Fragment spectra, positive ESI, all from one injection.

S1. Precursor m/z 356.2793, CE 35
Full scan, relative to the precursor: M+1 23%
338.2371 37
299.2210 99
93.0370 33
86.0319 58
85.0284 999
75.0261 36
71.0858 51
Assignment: Fragments: 299.2210 C17H31O4+, 85.0284 C4H5O2+, 71.0858 C5H11+. Ion formula probably C20H38NO4+. Confidence 0.86. Eluted at 10.2 min.

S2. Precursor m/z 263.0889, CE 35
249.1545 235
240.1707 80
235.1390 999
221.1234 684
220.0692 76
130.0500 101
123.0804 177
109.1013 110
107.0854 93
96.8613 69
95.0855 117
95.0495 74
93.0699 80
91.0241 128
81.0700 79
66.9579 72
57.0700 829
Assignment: Small ions: 130.0500 C5H8NO3+, 123.0804 C8H11O+, 109.1013 C8H13+, 95.0855 C7H11+, 57.0700 C4H9+. No confident formula. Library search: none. Eluted at 10.3 min.

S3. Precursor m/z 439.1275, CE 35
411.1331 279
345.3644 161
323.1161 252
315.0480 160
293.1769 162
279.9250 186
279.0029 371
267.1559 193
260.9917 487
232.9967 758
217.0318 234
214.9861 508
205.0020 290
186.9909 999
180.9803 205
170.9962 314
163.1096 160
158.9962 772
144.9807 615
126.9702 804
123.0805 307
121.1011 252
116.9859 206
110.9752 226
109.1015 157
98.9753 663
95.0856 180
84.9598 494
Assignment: Mass differences fit CO to 411.1331. Small ions: 123.0805 C8H11O+, 121.1011 C9H13+, 109.1015 C8H13+, 95.0856 C7H11+. No confident formula. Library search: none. Eluted at 10.2 min.

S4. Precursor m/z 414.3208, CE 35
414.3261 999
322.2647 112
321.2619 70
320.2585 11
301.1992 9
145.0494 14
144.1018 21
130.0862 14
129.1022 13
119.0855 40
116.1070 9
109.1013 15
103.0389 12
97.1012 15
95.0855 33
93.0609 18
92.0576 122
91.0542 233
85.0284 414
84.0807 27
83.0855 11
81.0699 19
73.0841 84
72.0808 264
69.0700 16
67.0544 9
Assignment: Small ions: 119.0855 C9H11+, 95.0855 C7H11+, 91.0542 C7H7+, 85.0284 C4H5O2+, 72.0808 C4H10N+. Formula candidates: C23H44NO5+, score 0.08. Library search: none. The spectrum may be mixed. Eluted at 10.3 min.

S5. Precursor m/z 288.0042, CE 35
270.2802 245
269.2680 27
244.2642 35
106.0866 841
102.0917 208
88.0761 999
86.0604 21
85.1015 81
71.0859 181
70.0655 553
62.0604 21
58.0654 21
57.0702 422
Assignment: Small ions: 85.1015 C6H13+, 71.0859 C5H11+, 70.0655 C4H8N+, 57.0702 C4H9+. No confident formula. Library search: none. The spectrum may be mixed. Eluted at 10.2 min.

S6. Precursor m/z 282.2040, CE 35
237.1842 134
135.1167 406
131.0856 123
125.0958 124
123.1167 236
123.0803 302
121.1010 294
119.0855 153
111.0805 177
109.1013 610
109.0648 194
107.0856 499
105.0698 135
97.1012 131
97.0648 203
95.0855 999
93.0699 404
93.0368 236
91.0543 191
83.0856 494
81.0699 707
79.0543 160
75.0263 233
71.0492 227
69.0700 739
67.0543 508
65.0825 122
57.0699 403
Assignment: Small ions: 83.0856 C6H11+, 81.0699 C6H9+, 69.0700 C5H9+, 67.0543 C5H7+, 57.0699 C4H9+. No confident formula. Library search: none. The spectrum may be mixed. Eluted at 10.3 min.

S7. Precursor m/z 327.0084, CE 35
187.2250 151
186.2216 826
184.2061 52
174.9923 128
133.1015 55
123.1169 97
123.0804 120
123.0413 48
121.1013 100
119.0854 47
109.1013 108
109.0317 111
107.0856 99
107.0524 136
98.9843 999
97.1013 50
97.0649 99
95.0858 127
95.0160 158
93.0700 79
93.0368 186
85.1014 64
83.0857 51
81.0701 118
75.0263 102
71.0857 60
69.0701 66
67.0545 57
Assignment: Assigned ions: 123.0804 C8H11O+, 121.1013 C9H13+, 109.1013 C8H13+, 97.0649 C6H9O+, 95.0858 C7H11+, 81.0701 C6H9+. Ion formula probably C9H19Cl3O4P+. The spectrum may be mixed. Eluted at 10.3 min.

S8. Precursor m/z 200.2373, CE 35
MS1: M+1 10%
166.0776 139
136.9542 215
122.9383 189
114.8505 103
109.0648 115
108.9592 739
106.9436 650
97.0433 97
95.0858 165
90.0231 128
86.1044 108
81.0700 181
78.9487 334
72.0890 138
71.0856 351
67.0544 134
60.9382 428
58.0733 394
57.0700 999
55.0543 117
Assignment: Assigned ions: 71.0856 C5H11+, 57.0700 C4H9+. Ion formula probably C13H30N+. Some main peaks are unassigned, so the spectrum may be mixed. Eluted at 10.2 min.

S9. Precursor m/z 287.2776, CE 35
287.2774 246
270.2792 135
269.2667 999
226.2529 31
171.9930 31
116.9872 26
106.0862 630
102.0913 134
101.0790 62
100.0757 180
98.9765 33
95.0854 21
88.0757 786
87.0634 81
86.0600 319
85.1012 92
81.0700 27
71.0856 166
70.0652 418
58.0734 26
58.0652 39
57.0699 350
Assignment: Mass differences fit H2O to 269.2667. Ion C17H36NO2+, likely [M+H]+ of C17H35NO2; structure open. The selected precursor is its M+1 isotope peak. Confidence 0.79. Eluted at 10.2 min.

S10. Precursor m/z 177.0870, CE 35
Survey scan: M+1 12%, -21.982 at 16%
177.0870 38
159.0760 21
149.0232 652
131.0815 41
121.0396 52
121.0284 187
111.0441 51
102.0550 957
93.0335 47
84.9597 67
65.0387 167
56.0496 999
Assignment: Mass differences fit C2H5NO2 to 102.0550. Peaks explained: 102.0550 C4H8NO2+, 56.0496 C3H6N+. Likely Ethylenediaminediacetic acid, O=C(O)CNCCNCC(=O)O (C6H12N2O4, [M+H]+). Class: Carboxylic acids and derivatives. Confidence 0.78. Eluted at 10.2 min.
Candidates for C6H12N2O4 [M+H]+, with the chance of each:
- 0.78 Ethylenediaminediacetic acid, O=C(O)CNCCNCC(=O)O
- 0.22 not listed

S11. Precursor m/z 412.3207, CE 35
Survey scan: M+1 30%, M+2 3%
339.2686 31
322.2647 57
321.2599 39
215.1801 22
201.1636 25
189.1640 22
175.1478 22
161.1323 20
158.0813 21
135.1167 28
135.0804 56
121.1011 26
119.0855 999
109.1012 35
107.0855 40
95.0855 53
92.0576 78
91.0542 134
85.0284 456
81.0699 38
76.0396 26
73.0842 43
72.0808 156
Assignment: Peaks explained: 119.0855 C9H11+, 91.0542 C7H7+, 85.0284 C4H5O2+, 72.0808 C4H10N+. Ion formula probably C27H42NO2+. Confidence 0.80. Eluted at 10.3 min.

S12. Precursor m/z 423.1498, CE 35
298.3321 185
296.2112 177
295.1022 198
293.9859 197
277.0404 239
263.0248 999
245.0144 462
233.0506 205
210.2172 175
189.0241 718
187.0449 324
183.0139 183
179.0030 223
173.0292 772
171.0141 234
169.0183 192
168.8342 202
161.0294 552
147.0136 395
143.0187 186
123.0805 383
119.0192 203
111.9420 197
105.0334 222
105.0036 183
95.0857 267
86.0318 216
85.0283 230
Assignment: Small ions: 123.0805 C8H11O+, 95.0857 C7H11+, 85.0283 C4H5O2+. No confident formula. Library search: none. Eluted at 10.3 min.

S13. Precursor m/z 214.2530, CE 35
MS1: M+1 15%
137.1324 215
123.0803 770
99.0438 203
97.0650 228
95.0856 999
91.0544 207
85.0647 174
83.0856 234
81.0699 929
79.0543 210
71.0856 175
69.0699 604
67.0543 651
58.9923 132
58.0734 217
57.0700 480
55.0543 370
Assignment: Assigned ions: 69.0699 C5H9+, 57.0700 C4H9+. The ion is C14H32N+. Eluted at 10.2 min.

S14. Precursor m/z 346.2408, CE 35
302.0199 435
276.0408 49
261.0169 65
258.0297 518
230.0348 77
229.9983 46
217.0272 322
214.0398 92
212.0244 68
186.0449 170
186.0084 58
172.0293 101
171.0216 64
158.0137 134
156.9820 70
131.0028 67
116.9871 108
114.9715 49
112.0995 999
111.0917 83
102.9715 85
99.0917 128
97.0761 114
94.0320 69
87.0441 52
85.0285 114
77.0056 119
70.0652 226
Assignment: Small ions: 111.0917 C6H11N2+, 99.0917 C5H11N2+, 97.0761 C5H9N2+, 85.0285 C4H5O2+, 70.0652 C4H8N+. No confident formula. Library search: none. Eluted at 10.3 min.

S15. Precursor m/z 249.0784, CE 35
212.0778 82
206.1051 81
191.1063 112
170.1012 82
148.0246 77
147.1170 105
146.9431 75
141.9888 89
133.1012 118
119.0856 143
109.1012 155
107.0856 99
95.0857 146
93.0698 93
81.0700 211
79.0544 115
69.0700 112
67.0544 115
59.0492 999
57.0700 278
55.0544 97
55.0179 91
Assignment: Small ions: 109.1012 C8H13+, 95.0857 C7H11+, 81.0700 C6H9+, 59.0492 C3H7O+, 57.0700 C4H9+. Formula candidates: C13H14ClN2O+, score 0.18. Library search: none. Eluted at 10.3 min.

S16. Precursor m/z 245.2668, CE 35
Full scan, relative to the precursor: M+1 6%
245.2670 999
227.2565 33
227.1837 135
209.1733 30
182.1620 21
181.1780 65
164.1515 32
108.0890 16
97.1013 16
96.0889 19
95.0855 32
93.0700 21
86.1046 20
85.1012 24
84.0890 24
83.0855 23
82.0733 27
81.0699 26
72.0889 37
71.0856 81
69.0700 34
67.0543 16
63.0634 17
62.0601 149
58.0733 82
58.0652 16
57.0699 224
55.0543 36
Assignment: Mass differences fit H2O to 227.2565. Ion C15H34NO+, likely [M+H]+ of C15H33NO; structure open. The selected precursor is its M+1 isotope peak. Confidence 0.90. Eluted at 10.2 min.

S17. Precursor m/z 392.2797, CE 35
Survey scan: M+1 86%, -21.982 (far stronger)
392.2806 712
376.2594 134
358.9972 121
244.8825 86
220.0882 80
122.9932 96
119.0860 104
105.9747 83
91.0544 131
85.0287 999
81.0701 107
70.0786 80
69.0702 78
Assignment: Small ions: 119.0860 C9H11+, 91.0544 C7H7+, 85.0287 C4H5O2+, 81.0701 C6H9+, 69.0702 C5H9+. No confident formula. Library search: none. Eluted at 10.3 min.

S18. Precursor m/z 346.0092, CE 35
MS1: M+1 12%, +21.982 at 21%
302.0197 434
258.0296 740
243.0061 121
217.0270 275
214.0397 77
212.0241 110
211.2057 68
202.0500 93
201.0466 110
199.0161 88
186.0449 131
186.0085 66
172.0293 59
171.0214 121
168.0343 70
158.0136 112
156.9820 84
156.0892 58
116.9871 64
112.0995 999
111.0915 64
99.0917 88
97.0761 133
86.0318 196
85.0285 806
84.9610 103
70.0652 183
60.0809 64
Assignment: Mass differences fit CO2 to 302.0197. Small ions: 111.0915 C6H11N2+, 99.0917 C5H11N2+, 97.0761 C5H9N2+, 85.0285 C4H5O2+, 70.0652 C4H8N+. No confident formula. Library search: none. Eluted at 10.2 min.

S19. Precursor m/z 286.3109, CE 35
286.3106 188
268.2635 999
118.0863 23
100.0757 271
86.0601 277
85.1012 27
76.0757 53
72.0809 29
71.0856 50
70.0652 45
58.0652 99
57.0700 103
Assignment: Assigned ions: 76.0757 C3H10NO+, 71.0856 C5H11+, 58.0652 C3H8N+, 57.0700 C4H9+. Ion formula probably C18H40NO+. The spectrum may be mixed. Eluted at 10.3 min.

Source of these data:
Acquired on: Thermo Orbitrap ID-X tribrid
Study design: Plasma metabolomics of adult COVID-19 patients to find metabolite changes linked to disease severity (non-severe outpatients versus severe hospitalized patients).
Run type: pooled QC
Sample: material: Blood (plasma); chromatography: Reversed phase; Thermo Accucore C18 (100 2.1mm, 2.6um)
Dataset: Metabolomics of COVID patients
Accession: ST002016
